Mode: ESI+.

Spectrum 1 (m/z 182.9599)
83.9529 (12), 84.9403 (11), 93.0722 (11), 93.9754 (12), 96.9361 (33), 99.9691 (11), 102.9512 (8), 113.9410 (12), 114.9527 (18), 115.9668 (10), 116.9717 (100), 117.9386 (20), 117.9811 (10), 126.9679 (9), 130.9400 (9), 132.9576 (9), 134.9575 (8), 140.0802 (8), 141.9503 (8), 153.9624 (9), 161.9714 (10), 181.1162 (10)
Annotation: Reads as inorganic or metal-containing ion. Retention time: 6.7 min.

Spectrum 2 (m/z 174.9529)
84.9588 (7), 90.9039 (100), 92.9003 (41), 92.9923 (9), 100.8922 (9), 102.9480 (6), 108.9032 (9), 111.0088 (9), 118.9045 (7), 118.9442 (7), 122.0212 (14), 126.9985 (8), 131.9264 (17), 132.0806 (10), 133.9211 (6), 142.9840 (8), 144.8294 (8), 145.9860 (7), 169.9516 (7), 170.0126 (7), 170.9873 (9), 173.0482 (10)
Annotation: Reads as inorganic or metal-containing ion. Retention time: 4.2 min.

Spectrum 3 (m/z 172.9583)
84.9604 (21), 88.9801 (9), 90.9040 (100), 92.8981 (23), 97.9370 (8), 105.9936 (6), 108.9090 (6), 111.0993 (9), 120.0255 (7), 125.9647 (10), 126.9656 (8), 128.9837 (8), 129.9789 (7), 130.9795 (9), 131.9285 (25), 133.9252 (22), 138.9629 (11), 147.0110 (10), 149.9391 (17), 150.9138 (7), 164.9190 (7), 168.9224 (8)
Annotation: Reads as inorganic or metal-containing ion. Retention time: 4.3 min.

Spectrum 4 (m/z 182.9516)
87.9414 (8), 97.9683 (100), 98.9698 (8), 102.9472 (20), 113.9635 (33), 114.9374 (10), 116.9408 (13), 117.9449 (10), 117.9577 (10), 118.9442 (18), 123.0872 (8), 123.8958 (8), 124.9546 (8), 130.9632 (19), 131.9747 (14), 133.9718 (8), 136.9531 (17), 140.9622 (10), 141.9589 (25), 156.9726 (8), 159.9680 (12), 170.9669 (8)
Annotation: Reads as inorganic or metal-containing ion. Retention time: 1.6 min.

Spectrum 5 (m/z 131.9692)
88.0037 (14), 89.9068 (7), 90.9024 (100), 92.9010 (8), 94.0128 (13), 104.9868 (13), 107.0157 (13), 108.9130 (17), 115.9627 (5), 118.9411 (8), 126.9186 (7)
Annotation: Reads as inorganic or metal-containing ion. Retention time: 6.0 min.

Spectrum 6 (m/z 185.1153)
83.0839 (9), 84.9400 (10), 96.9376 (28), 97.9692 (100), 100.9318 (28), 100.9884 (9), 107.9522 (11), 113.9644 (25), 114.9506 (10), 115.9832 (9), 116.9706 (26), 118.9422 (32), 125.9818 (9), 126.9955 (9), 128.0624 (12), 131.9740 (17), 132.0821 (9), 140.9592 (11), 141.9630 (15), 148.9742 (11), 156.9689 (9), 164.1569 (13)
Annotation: No confident formula. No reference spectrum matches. Retention time: 3.0 min.

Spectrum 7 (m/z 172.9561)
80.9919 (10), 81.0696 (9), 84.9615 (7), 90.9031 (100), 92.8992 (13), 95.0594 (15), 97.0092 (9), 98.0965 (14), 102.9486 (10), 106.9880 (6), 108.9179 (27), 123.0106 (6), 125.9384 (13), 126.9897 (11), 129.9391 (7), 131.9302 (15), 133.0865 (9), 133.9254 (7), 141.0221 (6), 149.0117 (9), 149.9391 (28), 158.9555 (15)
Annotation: No confident formula. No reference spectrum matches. Retention time: 2.8 min.

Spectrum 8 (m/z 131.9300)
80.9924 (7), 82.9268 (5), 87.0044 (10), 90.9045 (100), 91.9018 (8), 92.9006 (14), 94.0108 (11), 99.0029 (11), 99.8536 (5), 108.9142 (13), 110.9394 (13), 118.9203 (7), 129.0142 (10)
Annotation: Reads as inorganic or metal-containing ion. Retention time: 2.9 min.

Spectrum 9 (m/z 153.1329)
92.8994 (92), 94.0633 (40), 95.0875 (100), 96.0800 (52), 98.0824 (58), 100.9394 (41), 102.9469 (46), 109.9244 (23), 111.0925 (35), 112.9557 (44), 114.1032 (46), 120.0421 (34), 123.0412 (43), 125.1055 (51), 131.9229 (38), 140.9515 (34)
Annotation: No confident formula. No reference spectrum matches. Retention time: 6.1 min.

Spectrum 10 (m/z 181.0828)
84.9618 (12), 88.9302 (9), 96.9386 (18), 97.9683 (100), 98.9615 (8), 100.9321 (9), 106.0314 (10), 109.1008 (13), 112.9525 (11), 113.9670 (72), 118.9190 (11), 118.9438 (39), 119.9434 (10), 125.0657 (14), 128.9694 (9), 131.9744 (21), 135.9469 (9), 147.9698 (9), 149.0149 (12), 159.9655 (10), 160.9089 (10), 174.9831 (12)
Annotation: Reads as inorganic or metal-containing ion. A better scan would help confirm this. Retention time: 1.4 min.

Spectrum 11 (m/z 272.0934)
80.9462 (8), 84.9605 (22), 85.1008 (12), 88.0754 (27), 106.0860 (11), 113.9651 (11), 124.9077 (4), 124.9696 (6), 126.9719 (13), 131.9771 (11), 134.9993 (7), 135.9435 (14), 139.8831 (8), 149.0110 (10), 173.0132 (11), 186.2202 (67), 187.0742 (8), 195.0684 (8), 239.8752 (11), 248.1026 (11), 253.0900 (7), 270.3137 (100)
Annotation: No confident formula. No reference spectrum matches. Retention time: 5.4 min.

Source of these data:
MS platform: maXis
Study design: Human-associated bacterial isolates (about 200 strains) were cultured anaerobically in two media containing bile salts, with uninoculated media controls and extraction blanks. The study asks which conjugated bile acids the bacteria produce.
Run type: blank
Method: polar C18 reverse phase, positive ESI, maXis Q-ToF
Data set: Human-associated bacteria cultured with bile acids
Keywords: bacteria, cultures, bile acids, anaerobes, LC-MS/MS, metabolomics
